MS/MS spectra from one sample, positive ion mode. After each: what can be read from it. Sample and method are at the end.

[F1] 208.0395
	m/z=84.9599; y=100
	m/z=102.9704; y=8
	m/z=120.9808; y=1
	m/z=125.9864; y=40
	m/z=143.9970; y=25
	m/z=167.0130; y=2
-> Probably not a sample metabolite as such: calcium adduct ion, CaC7H10N3O2+. Retention 8.4 min.

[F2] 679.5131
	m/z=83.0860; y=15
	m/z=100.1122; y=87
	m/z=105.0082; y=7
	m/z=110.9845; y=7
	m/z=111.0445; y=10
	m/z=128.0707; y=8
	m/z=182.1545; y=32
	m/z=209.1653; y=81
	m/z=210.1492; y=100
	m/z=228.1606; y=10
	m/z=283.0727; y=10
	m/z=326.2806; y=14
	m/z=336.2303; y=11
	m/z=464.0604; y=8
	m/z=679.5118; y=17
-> Tentatively O=C1CCCCC(=O)NCCCCCCNC(=O)CCCCC(=O)NCCCCCCNC(=O)CCCCC(=O)NCCCCCCN1 or a related isomer (C36H66N6O6, [M+H]+). Likely class: Lactams. Retention 6.0 min.
Assigned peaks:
- 679.5118 C36H67N6O6+ precursor
- 326.2806 C18H36N3O2+
- 228.1606 C12H22NO3+
- 210.1492 C12H20NO2+
- 209.1653 C12H21N2O+
- 182.1545 C11H20NO+
- 128.0707 C6H10NO2+
- 111.0445 C6H7O2+
- 100.1122 C6H14N+
- 83.0860 C6H11+
Possible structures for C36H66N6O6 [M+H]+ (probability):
- O=C1CCCCC(=O)NCCCCCCNC(=O)CCCCC(=O)NCCCCCCNC(=O)CCCCC(=O)NCCCCCCN1: 35%
- not listed: 65%

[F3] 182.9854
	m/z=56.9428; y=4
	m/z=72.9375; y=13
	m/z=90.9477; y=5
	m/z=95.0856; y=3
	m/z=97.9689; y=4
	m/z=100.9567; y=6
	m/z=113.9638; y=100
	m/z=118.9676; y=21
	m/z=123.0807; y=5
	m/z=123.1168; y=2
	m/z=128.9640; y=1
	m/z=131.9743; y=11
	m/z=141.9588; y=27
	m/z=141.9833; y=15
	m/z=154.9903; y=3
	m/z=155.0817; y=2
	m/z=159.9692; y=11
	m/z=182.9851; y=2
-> Probably not a sample metabolite as such: iron adduct ion, FeC5H7N2O2+. Retention 8.7 min.

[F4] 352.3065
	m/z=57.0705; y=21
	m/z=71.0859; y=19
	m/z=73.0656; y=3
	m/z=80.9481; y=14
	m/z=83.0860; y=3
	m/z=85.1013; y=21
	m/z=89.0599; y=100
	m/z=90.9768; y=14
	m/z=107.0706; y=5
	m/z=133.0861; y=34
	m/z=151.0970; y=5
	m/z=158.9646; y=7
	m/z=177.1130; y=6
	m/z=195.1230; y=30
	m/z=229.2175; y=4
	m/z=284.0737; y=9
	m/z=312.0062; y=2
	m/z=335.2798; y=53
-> Tentatively 2-[2-[2-(2-decoxyethoxy)ethoxy]ethoxy]ethanol, CCCCCCCCCCOCCOCCOCCOCCO or a related isomer (C18H38O5, [M+NH4]+). Likely class: Organooxygen compounds. Retention 11.0 min.
Assigned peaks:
- 335.2798 C18H39O5+ (NH3 lost)
- 195.1230 C8H19O5+ (C10H23N lost)
- 151.0970 C6H15O4+
- 107.0706 C4H11O3+
- 85.1013 C6H13+
- 71.0859 C5H11+
- 57.0705 C4H9+
Possible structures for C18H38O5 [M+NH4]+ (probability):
- 2-[2-[2-(2-decoxyethoxy)ethoxy]ethoxy]ethanol, CCCCCCCCCCOCCOCCOCCOCCO: 62%
- 2-[2-[2-[2-(8-methylnonoxy)ethoxy]ethoxy]ethoxy]ethanol, CC(C)CCCCCCCOCCOCCOCCOCCO: 7%
- not listed: 31%

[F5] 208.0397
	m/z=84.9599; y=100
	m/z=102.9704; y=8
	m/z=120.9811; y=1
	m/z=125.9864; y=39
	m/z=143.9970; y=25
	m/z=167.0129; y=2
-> Probably not a sample metabolite as such: calcium adduct ion, CaC7H10N3O2+. Retention 7.5 min.

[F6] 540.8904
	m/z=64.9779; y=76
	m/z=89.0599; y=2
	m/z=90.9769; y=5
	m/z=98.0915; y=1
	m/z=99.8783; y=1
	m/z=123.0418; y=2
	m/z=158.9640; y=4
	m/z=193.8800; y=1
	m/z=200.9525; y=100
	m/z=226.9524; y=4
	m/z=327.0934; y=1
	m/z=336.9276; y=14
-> Likely inorganic or metal-containing ion. Retention 12.0 min.

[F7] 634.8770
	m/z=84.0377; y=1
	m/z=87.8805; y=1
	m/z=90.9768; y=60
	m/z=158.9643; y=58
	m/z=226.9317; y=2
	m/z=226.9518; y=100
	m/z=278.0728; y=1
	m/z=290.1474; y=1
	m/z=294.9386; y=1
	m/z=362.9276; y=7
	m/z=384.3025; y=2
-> Likely inorganic or metal-containing ion. Retention 13.3 min.

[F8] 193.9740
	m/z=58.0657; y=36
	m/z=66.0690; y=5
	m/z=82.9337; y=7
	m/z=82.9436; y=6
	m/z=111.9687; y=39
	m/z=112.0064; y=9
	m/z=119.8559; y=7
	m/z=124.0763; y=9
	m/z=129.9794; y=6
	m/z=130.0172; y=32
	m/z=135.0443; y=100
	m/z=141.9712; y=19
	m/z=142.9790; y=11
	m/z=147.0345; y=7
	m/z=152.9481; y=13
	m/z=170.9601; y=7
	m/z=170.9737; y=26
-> Not annotated. Retention 8.7 min.

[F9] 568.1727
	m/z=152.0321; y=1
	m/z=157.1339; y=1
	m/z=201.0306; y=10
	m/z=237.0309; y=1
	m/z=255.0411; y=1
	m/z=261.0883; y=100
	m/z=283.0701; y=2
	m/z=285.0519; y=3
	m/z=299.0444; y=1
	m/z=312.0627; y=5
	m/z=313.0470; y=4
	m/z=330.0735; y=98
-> Tentative formulas, best first: C26H31N3NaO8S+ (100% of fragment height); C31H26N3O8+ (93% of fragment height). Retention 0.7 min.

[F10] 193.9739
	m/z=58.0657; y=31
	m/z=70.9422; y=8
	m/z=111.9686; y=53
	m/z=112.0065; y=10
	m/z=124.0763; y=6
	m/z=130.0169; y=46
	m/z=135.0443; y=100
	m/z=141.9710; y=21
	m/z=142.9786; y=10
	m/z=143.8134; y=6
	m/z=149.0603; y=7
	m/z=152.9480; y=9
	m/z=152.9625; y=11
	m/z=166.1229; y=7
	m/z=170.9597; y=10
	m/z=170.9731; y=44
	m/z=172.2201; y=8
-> No confident match or formula. Retention 7.2 min.

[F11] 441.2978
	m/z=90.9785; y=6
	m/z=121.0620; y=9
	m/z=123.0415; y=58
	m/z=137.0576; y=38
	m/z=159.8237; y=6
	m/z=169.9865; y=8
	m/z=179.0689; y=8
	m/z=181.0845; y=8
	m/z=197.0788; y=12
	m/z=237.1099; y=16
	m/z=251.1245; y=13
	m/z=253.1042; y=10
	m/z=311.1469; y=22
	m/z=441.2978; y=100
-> Ion C26H42NaO4+, likely [M+Na]+ of C26H42O4; structure open. Likely class: Benzene and substituted derivatives. Another ion of the same compound would help confirm this. Retention 12.9 min.
Assigned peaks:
- 441.2978 C26H42NaO4+ precursor
- 237.1099 C11H18NaO4+
- 197.0788 C8H14NaO4+
- 181.0845 C8H14NaO3+
- 179.0689 C8H12NaO3+
- 137.0576 C6H10NaO2+
- 123.0415 C5H8NaO2+
- 121.0620 C6H10NaO+
- 90.9785 C3NaO2+

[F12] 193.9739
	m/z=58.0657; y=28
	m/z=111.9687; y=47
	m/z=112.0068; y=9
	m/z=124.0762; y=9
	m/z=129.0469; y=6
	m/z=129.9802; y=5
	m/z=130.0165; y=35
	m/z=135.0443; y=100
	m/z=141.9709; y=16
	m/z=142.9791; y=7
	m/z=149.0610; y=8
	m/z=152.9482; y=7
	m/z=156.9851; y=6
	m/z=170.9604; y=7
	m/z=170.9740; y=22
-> Unknown. Retention 9.8 min.

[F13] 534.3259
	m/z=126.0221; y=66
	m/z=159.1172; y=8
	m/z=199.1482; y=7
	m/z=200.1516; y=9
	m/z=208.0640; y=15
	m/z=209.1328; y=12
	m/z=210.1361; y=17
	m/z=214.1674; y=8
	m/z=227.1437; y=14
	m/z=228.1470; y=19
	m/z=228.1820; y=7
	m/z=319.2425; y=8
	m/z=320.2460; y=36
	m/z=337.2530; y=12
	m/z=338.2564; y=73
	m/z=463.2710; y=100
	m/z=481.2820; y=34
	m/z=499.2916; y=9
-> Not annotated. Retention 9.2 min.

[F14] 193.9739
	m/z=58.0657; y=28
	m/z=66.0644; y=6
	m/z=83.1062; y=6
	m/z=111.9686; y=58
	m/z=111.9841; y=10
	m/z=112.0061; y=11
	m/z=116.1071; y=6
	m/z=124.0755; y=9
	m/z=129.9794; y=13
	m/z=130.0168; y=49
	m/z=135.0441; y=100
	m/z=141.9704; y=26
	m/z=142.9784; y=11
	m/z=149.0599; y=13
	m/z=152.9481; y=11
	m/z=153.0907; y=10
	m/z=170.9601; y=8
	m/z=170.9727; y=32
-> Unknown. Retention 6.6 min.

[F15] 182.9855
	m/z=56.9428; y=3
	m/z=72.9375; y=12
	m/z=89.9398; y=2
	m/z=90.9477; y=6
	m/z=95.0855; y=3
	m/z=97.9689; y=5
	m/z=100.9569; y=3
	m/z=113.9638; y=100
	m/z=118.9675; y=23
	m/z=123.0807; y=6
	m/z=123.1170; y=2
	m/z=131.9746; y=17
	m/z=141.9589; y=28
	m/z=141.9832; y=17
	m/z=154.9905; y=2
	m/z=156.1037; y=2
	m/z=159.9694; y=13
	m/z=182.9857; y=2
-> Probably not a sample metabolite as such: iron adduct ion, FeC5H7N2O2+. Retention 8.2 min.

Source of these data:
Organism: Mus musculus
Acquired on: Q Exactive
Study design: Functional metabolomics screen for NQO1 substrates using pull-down assays of recombinant NQO1 with mouse liver extracts. Runs include pull-downs, control pull-downs, blanks and pooled QC samples.
Preparation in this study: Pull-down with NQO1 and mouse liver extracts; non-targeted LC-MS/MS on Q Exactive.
Material: liver extract
Title: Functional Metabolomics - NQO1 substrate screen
